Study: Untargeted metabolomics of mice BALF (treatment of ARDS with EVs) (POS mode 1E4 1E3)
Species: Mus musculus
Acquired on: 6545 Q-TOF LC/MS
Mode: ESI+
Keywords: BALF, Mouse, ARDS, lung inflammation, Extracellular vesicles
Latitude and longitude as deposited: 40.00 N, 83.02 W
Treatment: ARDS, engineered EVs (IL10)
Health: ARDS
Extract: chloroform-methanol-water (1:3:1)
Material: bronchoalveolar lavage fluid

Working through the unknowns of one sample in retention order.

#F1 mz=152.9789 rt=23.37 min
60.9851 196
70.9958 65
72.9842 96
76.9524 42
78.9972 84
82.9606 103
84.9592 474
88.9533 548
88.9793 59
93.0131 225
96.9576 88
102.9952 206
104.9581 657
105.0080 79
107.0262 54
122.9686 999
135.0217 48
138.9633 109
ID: Reads as inorganic or metal-containing ion.

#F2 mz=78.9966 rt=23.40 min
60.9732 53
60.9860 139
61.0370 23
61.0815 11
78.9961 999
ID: Reads as inorganic or metal-containing ion.

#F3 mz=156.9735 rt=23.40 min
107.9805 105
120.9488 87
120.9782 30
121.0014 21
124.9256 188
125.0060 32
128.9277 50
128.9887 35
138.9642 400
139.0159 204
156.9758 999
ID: Reads as inorganic or metal-containing ion.
